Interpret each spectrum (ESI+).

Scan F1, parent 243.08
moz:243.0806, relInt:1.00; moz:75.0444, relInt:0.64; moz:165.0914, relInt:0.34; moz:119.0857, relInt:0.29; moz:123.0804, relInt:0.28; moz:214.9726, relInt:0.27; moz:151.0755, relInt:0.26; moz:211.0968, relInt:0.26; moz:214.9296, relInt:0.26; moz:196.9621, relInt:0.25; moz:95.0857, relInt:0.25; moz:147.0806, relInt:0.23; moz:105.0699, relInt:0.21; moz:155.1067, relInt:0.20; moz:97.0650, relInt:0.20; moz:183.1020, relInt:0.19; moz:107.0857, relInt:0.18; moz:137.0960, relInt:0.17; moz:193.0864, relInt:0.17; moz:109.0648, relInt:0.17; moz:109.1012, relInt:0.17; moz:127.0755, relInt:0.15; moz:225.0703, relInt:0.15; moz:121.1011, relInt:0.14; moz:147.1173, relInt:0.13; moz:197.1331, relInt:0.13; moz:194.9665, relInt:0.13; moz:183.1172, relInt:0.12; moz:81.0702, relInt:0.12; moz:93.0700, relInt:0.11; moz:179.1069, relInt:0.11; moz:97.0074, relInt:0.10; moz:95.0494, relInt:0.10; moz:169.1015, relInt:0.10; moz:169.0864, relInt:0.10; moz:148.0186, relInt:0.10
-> Small ions: 169.1015 C13H13+, 169.0864 C9H13O3+, 155.1067 C9H15O2+, 147.1173 C11H15+, 137.0960 C9H13O+, 127.0755 C7H11O2+, 123.0804 C8H11O+, 121.1011 C9H13+, 119.0857 C9H11+, 109.1012 C8H13+, 109.0648 C7H9O+, 107.0857 C8H11+, 105.0699 C8H9+, 97.0650 C6H9O+, 95.0857 C7H11+, 95.0494 C6H7O+, 93.0700 C7H9+, 81.0702 C6H9+, 75.0444 C3H7O2+. Formula: undetermined. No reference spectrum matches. Elutes at 6.1 min.

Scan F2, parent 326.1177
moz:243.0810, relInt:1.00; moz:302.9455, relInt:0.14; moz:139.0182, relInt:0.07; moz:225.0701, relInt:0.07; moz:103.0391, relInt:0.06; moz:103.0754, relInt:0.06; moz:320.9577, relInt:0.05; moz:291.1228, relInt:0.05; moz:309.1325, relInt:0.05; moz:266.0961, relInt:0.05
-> Small ions: 103.0754 C5H11O2+, 103.0391 C4H7O3+. Formula: undetermined. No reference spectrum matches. Elutes at 6.1 min.

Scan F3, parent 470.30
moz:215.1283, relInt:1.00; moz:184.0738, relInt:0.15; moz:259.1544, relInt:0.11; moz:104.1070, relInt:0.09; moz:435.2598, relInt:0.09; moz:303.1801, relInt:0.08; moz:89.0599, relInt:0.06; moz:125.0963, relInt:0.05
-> Small ions: 104.1070 C5H14NO+, 89.0599 C4H9O2+. Formula: undetermined. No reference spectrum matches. Elutes at 6.5 min.

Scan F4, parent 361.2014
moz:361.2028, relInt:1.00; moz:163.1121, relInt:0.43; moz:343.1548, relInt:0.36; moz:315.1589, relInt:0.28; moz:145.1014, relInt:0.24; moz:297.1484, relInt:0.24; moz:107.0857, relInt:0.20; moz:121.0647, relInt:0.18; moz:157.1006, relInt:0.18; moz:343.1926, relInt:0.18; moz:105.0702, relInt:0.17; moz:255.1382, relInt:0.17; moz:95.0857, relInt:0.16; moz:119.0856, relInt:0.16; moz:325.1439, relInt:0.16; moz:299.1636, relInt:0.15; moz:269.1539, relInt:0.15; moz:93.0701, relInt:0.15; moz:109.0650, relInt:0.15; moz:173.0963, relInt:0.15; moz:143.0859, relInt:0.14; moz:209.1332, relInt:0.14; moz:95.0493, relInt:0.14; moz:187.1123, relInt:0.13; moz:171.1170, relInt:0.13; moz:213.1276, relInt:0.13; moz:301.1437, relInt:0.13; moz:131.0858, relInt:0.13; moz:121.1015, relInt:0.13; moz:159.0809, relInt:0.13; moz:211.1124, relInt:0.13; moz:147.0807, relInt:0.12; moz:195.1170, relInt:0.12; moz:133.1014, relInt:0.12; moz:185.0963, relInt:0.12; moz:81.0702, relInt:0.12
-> Small ions: 171.1170 C13H15+, 163.1121 C11H15O+, 145.1014 C11H13+, 143.0859 C11H11+, 133.1014 C10H13+, 131.0858 C10H11+, 121.1015 C9H13+, 121.0647 C8H9O+, 119.0856 C9H11+, 109.0650 C7H9O+, 107.0857 C8H11+, 105.0702 C8H9+, 95.0857 C7H11+, 95.0493 C6H7O+, 93.0701 C7H9+, 81.0702 C6H9+. Formula: undetermined. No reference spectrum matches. Elutes at 6.5 min.

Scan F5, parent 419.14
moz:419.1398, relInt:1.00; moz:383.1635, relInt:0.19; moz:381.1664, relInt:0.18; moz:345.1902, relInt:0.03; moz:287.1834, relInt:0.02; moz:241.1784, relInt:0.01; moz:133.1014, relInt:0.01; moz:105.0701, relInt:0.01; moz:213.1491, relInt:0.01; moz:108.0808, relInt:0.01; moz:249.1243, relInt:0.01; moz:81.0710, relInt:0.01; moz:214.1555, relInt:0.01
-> Small ions: 133.1014 C10H13+, 108.0808 C7H10N+, 105.0701 C8H9+. Formula: undetermined. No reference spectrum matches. Elutes at 6.7 min.

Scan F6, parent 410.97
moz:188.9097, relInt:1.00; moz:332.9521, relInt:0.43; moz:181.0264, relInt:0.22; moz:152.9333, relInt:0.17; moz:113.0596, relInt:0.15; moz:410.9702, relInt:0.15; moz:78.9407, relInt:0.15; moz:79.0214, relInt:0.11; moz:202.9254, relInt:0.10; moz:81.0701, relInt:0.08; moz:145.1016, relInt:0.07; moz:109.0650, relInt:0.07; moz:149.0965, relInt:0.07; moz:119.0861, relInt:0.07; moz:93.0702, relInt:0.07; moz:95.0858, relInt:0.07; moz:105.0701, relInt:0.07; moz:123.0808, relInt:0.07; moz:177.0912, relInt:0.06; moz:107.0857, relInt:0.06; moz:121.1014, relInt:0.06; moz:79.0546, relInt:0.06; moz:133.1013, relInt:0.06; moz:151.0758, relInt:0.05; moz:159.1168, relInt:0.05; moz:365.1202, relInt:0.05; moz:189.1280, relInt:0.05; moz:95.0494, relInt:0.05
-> Small ions: 159.1168 C12H15+, 151.0758 C9H11O2+, 149.0965 C10H13O+, 145.1016 C11H13+, 133.1013 C10H13+, 123.0808 C8H11O+, 121.1014 C9H13+, 119.0861 C9H11+, 113.0596 C6H9O2+, 109.0650 C7H9O+, 107.0857 C8H11+, 105.0701 C8H9+, 95.0858 C7H11+, 95.0494 C6H7O+, 93.0702 C7H9+, 81.0701 C6H9+, 79.0546 C6H7+. Formula: undetermined. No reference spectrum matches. Elutes at 6.8 min.

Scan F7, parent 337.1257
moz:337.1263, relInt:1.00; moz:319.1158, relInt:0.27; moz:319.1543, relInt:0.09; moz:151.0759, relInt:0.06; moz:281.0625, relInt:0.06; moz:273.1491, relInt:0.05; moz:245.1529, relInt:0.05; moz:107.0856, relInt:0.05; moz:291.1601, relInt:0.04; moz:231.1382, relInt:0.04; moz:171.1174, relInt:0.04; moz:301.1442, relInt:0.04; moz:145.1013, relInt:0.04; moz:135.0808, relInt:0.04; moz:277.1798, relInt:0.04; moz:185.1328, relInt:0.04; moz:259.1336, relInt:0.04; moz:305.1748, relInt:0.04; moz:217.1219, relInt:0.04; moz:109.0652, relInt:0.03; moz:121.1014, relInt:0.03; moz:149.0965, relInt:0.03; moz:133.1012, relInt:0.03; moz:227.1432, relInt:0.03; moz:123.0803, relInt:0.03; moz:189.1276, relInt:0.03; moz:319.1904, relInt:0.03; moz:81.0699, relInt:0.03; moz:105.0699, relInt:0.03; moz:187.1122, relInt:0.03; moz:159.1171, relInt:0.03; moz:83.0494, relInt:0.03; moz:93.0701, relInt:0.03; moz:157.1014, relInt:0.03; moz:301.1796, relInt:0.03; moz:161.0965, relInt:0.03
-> Small ions: 171.1174 C13H15+, 159.1171 C12H15+, 157.1014 C12H13+, 151.0759 C9H11O2+, 149.0965 C10H13O+, 145.1013 C11H13+, 135.0808 C9H11O+, 133.1012 C10H13+, 121.1014 C9H13+, 109.0652 C7H9O+, 107.0856 C8H11+, 105.0699 C8H9+, 93.0701 C7H9+, 83.0494 C5H7O+, 81.0699 C6H9+. Formula: undetermined. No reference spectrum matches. Elutes at 6.9 min.

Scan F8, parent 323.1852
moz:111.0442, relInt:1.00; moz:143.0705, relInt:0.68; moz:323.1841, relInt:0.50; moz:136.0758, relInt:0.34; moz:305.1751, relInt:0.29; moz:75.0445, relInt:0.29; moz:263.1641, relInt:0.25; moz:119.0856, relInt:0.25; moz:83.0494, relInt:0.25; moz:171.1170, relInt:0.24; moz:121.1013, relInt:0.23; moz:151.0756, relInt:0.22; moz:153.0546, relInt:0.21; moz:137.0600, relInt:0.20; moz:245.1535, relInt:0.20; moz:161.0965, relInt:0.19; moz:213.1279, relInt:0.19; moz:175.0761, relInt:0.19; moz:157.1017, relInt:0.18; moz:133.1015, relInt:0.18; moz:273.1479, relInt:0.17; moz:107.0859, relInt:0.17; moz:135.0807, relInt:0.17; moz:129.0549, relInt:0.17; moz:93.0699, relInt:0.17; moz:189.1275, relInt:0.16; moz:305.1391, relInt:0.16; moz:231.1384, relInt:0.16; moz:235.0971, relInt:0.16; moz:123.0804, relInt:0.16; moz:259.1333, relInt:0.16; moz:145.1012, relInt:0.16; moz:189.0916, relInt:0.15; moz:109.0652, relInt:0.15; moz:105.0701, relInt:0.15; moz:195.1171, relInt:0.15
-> Small ions: 171.1170 C13H15+, 157.1017 C12H13+, 153.0546 C8H9O3+, 145.1012 C11H13+, 143.0705 C7H11O3+, 136.0758 C8H10NO+, 135.0807 C9H11O+, 133.1015 C10H13+, 129.0549 C6H9O3+, 123.0804 C8H11O+, 121.1013 C9H13+, 119.0856 C9H11+, 111.0442 C6H7O2+, 109.0652 C7H9O+, 107.0859 C8H11+, 105.0701 C8H9+, 93.0699 C7H9+, 83.0494 C5H7O+, 75.0445 C3H7O2+. Often a marker: 136.0758 (tyrosine immonium); isomers are possible. Formula: undetermined. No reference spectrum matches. Elutes at 7.1 min.

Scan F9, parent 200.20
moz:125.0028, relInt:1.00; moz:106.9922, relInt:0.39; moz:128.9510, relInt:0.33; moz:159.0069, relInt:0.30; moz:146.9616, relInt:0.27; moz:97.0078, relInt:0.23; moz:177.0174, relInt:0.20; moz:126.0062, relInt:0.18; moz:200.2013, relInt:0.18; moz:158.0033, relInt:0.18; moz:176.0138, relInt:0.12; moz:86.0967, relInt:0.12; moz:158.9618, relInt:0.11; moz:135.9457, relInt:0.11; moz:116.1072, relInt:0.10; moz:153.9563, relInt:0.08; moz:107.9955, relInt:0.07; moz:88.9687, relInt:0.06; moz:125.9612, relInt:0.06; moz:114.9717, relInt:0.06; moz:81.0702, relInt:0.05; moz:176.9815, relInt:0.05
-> Small ions: 116.1072 C6H14NO+, 86.0967 C5H12N+. Formula: undetermined. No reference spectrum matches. Elutes at 7.3 min.

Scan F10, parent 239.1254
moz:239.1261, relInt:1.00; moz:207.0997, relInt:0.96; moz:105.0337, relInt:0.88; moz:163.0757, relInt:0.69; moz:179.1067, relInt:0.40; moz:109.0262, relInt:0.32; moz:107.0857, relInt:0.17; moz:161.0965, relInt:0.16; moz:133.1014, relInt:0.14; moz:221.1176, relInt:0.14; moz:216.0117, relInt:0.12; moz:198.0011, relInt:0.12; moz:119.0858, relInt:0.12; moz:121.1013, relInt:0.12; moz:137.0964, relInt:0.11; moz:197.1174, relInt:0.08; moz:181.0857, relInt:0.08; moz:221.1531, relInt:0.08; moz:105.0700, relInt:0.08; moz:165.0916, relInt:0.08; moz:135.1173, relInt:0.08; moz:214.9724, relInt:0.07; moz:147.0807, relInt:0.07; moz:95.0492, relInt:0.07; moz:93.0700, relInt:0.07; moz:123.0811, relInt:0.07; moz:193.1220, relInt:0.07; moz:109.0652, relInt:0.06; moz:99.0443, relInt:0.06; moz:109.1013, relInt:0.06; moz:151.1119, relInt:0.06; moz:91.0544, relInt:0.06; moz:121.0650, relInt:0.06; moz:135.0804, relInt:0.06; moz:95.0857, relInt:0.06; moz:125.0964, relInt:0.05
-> Small ions: 165.0916 C10H13O2+, 125.0964 C8H13O+, 109.1013 C8H13+, 99.0443 C5H7O2+, 95.0857 C7H11+. Formula: undetermined. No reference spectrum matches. Elutes at 7.3 min.

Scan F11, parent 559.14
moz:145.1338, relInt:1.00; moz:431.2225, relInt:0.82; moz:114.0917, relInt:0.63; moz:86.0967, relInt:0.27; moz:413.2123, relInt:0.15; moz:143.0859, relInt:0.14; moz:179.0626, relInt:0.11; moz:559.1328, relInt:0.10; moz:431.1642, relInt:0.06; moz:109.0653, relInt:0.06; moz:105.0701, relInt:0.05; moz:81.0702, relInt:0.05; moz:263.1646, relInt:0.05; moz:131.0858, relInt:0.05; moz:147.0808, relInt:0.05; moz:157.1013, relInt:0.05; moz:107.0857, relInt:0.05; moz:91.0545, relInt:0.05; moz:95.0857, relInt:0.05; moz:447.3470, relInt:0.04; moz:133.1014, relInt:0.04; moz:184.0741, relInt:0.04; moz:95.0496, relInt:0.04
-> Small ions: 145.1338 C7H17N2O+, 143.0859 C11H11+, 131.0858 C10H11+, 114.0917 C6H12NO+, 109.0653 C7H9O+, 105.0701 C8H9+, 86.0967 C5H12N+, 81.0702 C6H9+. Formula: undetermined. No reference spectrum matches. Elutes at 8.2 min.

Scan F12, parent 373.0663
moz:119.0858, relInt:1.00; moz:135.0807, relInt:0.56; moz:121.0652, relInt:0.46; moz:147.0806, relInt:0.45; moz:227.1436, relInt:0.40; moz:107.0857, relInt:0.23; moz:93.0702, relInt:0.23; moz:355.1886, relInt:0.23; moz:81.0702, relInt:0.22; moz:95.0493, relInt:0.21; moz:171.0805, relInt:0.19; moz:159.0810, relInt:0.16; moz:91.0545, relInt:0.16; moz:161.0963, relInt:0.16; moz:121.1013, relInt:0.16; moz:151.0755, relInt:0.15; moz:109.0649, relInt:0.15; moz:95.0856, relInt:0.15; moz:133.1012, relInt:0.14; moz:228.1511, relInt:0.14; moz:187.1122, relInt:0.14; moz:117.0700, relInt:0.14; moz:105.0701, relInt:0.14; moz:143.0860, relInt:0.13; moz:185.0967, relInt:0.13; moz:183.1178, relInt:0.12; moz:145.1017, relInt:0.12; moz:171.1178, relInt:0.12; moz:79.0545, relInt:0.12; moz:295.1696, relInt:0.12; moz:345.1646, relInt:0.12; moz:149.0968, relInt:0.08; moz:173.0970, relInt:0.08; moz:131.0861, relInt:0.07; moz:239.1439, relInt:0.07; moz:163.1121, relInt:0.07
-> Small ions: 171.1178 C13H15+, 163.1121 C11H15O+, 149.0968 C10H13O+, 145.1017 C11H13+, 143.0860 C11H11+, 135.0807 C9H11O+, 133.1012 C10H13+, 131.0861 C10H11+, 121.1013 C9H13+, 121.0652 C8H9O+, 119.0858 C9H11+, 117.0700 C9H9+, 109.0649 C7H9O+, 107.0857 C8H11+, 105.0701 C8H9+, 95.0856 C7H11+, 95.0493 C6H7O+, 93.0702 C7H9+, 91.0545 C7H7+, 81.0702 C6H9+, 79.0545 C6H7+. Often a marker: 91.0545 (benzyl or tropylium); isomers are possible. Formula: undetermined. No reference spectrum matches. Elutes at 8.3 min.

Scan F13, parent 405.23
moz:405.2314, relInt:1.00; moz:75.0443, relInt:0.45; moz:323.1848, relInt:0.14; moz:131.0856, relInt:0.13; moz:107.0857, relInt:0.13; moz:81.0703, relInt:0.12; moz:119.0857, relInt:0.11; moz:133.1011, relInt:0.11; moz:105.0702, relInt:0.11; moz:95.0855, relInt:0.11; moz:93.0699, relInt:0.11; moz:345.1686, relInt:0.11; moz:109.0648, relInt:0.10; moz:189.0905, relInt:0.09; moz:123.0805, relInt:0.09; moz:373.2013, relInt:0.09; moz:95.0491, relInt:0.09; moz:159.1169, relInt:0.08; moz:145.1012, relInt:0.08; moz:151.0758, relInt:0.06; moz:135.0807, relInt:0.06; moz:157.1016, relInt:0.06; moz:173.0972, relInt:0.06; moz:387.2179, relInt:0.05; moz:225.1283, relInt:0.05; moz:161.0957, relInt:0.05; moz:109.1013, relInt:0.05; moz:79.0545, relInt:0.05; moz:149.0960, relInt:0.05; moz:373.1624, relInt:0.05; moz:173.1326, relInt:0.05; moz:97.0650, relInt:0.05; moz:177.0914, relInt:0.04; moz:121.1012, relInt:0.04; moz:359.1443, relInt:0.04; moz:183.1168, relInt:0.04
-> Small ions: 173.1326 C13H17+, 159.1169 C12H15+, 157.1016 C12H13+, 151.0758 C9H11O2+, 149.0960 C10H13O+, 145.1012 C11H13+, 135.0807 C9H11O+, 133.1011 C10H13+, 131.0856 C10H11+, 123.0805 C8H11O+, 121.1012 C9H13+, 119.0857 C9H11+, 109.1013 C8H13+, 109.0648 C7H9O+, 107.0857 C8H11+, 105.0702 C8H9+, 97.0650 C6H9O+, 95.0855 C7H11+, 95.0491 C6H7O+, 93.0699 C7H9+, 81.0703 C6H9+, 79.0545 C6H7+, 75.0443 C3H7O2+. Formula: undetermined. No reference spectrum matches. Elutes at 8.8 min.

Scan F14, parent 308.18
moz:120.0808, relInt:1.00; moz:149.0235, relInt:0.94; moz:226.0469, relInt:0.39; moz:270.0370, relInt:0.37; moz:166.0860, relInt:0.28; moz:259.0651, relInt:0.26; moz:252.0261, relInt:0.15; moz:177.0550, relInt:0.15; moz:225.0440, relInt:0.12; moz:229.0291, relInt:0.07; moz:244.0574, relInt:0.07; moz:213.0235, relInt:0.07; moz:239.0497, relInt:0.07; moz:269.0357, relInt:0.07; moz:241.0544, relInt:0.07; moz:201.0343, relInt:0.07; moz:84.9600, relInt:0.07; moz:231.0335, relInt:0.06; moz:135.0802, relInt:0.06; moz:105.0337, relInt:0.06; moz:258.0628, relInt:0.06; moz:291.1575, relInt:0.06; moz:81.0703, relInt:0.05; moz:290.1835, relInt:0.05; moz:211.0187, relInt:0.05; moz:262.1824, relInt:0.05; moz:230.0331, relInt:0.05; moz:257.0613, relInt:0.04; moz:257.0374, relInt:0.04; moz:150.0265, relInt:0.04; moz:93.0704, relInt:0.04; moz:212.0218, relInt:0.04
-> Small ions: 120.0808 C8H10N+, 81.0703 C6H9+. Often a marker: 120.0808 (phenylalanine immonium); isomers are possible. Formula: undetermined. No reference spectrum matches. Elutes at 8.9 min.

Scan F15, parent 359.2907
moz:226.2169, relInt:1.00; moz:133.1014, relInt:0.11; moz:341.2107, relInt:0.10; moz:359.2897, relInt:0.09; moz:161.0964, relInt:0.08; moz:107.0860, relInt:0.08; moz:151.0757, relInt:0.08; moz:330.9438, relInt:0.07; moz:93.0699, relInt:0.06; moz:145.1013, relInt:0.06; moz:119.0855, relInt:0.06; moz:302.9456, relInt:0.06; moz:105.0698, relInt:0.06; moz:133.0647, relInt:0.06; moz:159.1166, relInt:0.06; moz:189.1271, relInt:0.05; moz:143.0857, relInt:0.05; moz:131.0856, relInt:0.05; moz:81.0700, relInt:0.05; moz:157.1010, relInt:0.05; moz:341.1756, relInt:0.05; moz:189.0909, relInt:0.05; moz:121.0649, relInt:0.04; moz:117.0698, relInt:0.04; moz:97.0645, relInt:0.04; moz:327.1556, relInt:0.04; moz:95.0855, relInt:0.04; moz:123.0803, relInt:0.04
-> Small ions: 159.1166 C12H15+, 145.1013 C11H13+, 143.0857 C11H11+, 133.1014 C10H13+, 119.0855 C9H11+, 107.0860 C8H11+, 105.0698 C8H9+, 93.0699 C7H9+. Formula: undetermined. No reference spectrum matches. Elutes at 9.0 min.

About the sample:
Source given for the study: Pseudonitzschia
MS platform: Q-Exactive
Extract: unfiltered
Setting: coastal seawater site
Material: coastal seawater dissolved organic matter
Study: Pseudonitzschia Metabolomes
Keywords: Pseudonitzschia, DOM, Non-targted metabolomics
